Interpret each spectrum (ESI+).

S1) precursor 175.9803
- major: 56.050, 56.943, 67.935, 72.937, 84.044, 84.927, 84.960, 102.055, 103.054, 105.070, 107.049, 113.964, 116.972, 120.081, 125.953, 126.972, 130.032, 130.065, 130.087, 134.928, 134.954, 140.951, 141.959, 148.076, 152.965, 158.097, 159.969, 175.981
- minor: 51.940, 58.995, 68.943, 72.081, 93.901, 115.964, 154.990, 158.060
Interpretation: Reads as inorganic or metal-containing ion. This scan alone may not settle the call. Estimated probability 0.78. RT = 363 s

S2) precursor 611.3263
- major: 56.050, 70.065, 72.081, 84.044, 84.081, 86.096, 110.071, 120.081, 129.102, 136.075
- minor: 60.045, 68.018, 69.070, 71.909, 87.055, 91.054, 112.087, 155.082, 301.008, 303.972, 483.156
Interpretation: By mass alone: 155.082 C7H11N2O2+, 136.075 C8H10NO+, 129.102 C6H13N2O+, 120.081 C8H10N+, 110.071 C5H8N3+, 91.054 C7H7+, 87.055 C3H7N2O+, 86.096 C5H12N+, 84.081 C5H10N+, 84.044 C4H6NO+, 72.081 C4H10N+, 70.065 C4H8N+, 60.045 C2H6NO+, 56.050 C3H6N+. Possible markers: 136.075 (tyrosine immonium), 120.081 (phenylalanine immonium), 110.071 (histidine immonium). Ranked ion formulas (unconfirmed): C24H47N6O12+ (93% of fragment height). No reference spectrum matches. RT = 365 s

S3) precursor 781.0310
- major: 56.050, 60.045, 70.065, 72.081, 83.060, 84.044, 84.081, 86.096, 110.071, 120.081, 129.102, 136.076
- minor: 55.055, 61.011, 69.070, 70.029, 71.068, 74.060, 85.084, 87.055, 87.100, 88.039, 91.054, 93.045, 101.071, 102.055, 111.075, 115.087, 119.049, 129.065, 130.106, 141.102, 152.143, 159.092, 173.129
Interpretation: By mass alone: 173.129 C8H17N2O2+, 159.092 C10H11N2+, 136.076 C8H10NO+, 129.102 C6H13N2O+, 120.081 C8H10N+, 110.071 C5H8N3+, 102.055 C4H8NO2+, 101.071 C4H9N2O+, 93.045 C5H5N2+, 91.054 C7H7+, 87.055 C3H7N2O+, 86.096 C5H12N+, 84.081 C5H10N+, 84.044 C4H6NO+, 83.060 C4H7N2+, 74.060 C3H8NO+, 72.081 C4H10N+, 70.065 C4H8N+, 69.070 C5H9+, 60.045 C2H6NO+, 56.050 C3H6N+, 55.055 C4H7+. Possible markers: 136.076 (tyrosine immonium), 120.081 (phenylalanine immonium), 110.071 (histidine immonium). No confident formula. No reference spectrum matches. RT = 371 s

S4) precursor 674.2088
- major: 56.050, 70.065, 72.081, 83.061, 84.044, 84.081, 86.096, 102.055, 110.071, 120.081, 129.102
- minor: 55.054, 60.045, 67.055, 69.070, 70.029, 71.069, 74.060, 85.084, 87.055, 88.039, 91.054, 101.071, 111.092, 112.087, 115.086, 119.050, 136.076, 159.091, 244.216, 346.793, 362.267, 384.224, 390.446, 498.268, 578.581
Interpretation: By mass alone: 136.076 C8H10NO+, 129.102 C6H13N2O+, 120.081 C8H10N+, 110.071 C5H8N3+, 102.055 C4H8NO2+, 101.071 C4H9N2O+, 87.055 C3H7N2O+, 86.096 C5H12N+, 84.081 C5H10N+, 84.044 C4H6NO+, 83.061 C4H7N2+, 74.060 C3H8NO+, 72.081 C4H10N+, 70.065 C4H8N+, 69.070 C5H9+, 60.045 C2H6NO+, 56.050 C3H6N+, 55.054 C4H7+. Possible markers: 120.081 (phenylalanine immonium), 110.071 (histidine immonium), 86.096 (leucine or isoleucine immonium). No confident formula. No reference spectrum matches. RT = 370 s

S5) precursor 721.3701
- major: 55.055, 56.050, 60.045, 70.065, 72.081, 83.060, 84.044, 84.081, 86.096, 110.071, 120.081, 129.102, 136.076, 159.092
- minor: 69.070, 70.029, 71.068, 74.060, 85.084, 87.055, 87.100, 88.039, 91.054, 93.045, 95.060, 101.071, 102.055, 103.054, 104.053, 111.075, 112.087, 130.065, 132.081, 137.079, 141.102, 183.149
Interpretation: By mass alone: 159.092 C10H11N2+, 136.076 C8H10NO+, 130.065 C9H8N+, 129.102 C6H13N2O+, 120.081 C8H10N+, 110.071 C5H8N3+, 102.055 C4H8NO2+, 101.071 C4H9N2O+, 93.045 C5H5N2+, 91.054 C7H7+, 88.039 C3H6NO2+, 87.055 C3H7N2O+, 86.096 C5H12N+, 84.081 C5H10N+, 84.044 C4H6NO+, 83.060 C4H7N2+, 74.060 C3H8NO+, 72.081 C4H10N+, 70.065 C4H8N+, 70.029 C3H4NO+, 69.070 C5H9+, 60.045 C2H6NO+, 56.050 C3H6N+, 55.055 C4H7+. Possible markers: 136.076 (tyrosine immonium), 120.081 (phenylalanine immonium), 110.071 (histidine immonium). Ranked ion formulas (unconfirmed): C41H49N6O6+ (100% of fragment height). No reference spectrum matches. RT = 364 s

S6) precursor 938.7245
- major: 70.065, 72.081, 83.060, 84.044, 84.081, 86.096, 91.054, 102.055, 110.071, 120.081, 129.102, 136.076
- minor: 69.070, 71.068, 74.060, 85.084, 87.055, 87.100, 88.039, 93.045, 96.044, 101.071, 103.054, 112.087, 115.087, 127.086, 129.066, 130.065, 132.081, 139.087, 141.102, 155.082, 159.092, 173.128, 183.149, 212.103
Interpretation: By mass alone: 159.092 C10H11N2+, 136.076 C8H10NO+, 130.065 C9H8N+, 129.102 C6H13N2O+, 120.081 C8H10N+, 115.087 C5H11N2O+, 112.087 C5H10N3+, 110.071 C5H8N3+, 102.055 C4H8NO2+, 101.071 C4H9N2O+, 93.045 C5H5N2+, 91.054 C7H7+, 86.096 C5H12N+, 84.081 C5H10N+, 84.044 C4H6NO+, 83.060 C4H7N2+, 74.060 C3H8NO+, 72.081 C4H10N+, 70.065 C4H8N+. Possible markers: 136.076 (tyrosine immonium), 120.081 (phenylalanine immonium), 110.071 (histidine immonium). No confident formula. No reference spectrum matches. RT = 367 s

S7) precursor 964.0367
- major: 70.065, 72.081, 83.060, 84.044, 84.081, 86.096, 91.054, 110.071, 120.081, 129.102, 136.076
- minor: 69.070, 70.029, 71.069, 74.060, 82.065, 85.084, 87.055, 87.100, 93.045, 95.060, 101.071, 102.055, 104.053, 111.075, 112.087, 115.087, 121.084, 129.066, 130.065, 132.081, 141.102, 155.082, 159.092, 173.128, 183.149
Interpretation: By mass alone: 136.076 C8H10NO+, 129.102 C6H13N2O+, 120.081 C8H10N+, 110.071 C5H8N3+, 102.055 C4H8NO2+, 101.071 C4H9N2O+, 93.045 C5H5N2+, 91.054 C7H7+, 87.055 C3H7N2O+, 86.096 C5H12N+, 84.081 C5H10N+, 84.044 C4H6NO+, 83.060 C4H7N2+, 74.060 C3H8NO+, 72.081 C4H10N+, 70.065 C4H8N+. Possible markers: 136.076 (tyrosine immonium), 120.081 (phenylalanine immonium), 110.071 (histidine immonium). No confident formula. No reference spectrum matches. RT = 369 s

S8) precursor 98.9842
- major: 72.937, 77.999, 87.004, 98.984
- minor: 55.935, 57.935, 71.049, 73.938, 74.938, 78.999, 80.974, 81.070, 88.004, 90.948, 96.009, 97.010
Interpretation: Best ion formula, uncertain: H4O4P+. May be an in-source fragment. RT = 405 s

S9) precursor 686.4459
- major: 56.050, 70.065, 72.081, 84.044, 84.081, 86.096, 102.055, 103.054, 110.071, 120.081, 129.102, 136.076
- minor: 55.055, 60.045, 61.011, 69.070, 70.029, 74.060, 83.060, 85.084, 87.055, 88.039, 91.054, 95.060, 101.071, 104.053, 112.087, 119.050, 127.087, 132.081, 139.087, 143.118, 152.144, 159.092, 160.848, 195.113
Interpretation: By mass alone: 136.076 C8H10NO+, 129.102 C6H13N2O+, 120.081 C8H10N+, 110.071 C5H8N3+, 103.054 C8H7+, 102.055 C4H8NO2+, 87.055 C3H7N2O+, 86.096 C5H12N+, 84.081 C5H10N+, 84.044 C4H6NO+, 83.060 C4H7N2+, 72.081 C4H10N+, 70.065 C4H8N+, 60.045 C2H6NO+, 56.050 C3H6N+, 55.055 C4H7+. Possible markers: 120.081 (phenylalanine immonium), 110.071 (histidine immonium), 86.096 (leucine or isoleucine immonium). No confident formula. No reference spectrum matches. RT = 368 s

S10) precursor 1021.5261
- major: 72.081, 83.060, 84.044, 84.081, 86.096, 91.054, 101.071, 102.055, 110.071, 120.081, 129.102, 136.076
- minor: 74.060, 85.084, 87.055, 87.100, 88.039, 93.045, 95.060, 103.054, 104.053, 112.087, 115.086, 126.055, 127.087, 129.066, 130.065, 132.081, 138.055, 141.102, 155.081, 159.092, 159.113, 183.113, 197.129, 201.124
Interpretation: By mass alone: 159.113 C7H15N2O2+, 159.092 C10H11N2+, 155.081 C7H11N2O2+, 138.055 C7H8NO2+, 136.076 C8H10NO+, 132.081 C9H10N+, 130.065 C9H8N+, 129.102 C6H13N2O+, 129.066 C5H9N2O2+, 120.081 C8H10N+, 115.086 C5H11N2O+, 112.087 C5H10N3+, 110.071 C5H8N3+, 103.054 C8H7+, 102.055 C4H8NO2+, 101.071 C4H9N2O+, 95.060 C5H7N2+, 93.045 C5H5N2+, 91.054 C7H7+, 86.096 C5H12N+, 84.081 C5H10N+, 84.044 C4H6NO+, 83.060 C4H7N2+, 74.060 C3H8NO+, 72.081 C4H10N+. Possible markers: 136.076 (tyrosine immonium), 120.081 (phenylalanine immonium), 110.071 (histidine immonium). No confident formula. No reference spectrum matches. RT = 357 s

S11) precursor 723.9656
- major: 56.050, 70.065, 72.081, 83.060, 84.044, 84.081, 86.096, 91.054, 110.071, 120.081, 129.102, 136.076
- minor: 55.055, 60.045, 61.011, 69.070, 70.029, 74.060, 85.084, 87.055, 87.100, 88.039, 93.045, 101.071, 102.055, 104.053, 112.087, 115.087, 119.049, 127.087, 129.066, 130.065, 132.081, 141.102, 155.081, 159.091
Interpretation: By mass alone: 159.091 C10H11N2+, 136.076 C8H10NO+, 129.102 C6H13N2O+, 120.081 C8H10N+, 115.087 C5H11N2O+, 110.071 C5H8N3+, 102.055 C4H8NO2+, 101.071 C4H9N2O+, 93.045 C5H5N2+, 91.054 C7H7+, 88.039 C3H6NO2+, 87.055 C3H7N2O+, 86.096 C5H12N+, 84.081 C5H10N+, 84.044 C4H6NO+, 83.060 C4H7N2+, 74.060 C3H8NO+, 72.081 C4H10N+, 70.065 C4H8N+, 70.029 C3H4NO+, 69.070 C5H9+, 60.045 C2H6NO+, 56.050 C3H6N+, 55.055 C4H7+. Possible markers: 136.076 (tyrosine immonium), 120.081 (phenylalanine immonium), 110.071 (histidine immonium). No confident formula. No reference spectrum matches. RT = 361 s

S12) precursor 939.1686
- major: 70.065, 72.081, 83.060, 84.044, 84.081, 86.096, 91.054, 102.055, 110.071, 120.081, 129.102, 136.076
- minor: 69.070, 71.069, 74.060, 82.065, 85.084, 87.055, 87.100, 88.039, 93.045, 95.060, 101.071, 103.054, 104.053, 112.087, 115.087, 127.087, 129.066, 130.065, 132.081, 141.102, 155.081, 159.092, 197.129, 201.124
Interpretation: By mass alone: 159.092 C10H11N2+, 136.076 C8H10NO+, 130.065 C9H8N+, 129.102 C6H13N2O+, 120.081 C8H10N+, 115.087 C5H11N2O+, 112.087 C5H10N3+, 110.071 C5H8N3+, 102.055 C4H8NO2+, 101.071 C4H9N2O+, 93.045 C5H5N2+, 91.054 C7H7+, 87.055 C3H7N2O+, 86.096 C5H12N+, 84.081 C5H10N+, 84.044 C4H6NO+, 83.060 C4H7N2+, 74.060 C3H8NO+, 72.081 C4H10N+, 70.065 C4H8N+, 69.070 C5H9+. Possible markers: 136.076 (tyrosine immonium), 120.081 (phenylalanine immonium), 110.071 (histidine immonium). No confident formula. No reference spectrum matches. RT = 359 s

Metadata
Organism or sample type: Mus musculus
Mass spectrometer: Q Exactive
Method: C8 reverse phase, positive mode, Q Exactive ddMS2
Setting: ileum
Material: small intestine tissue
Distance from anus: 15 cm
Time: 12 days post infection
Treatment: Trypanosoma cruzi infection
Health: Chagas disease
Project: Mice GIMap Small-Intestine Positive
Repository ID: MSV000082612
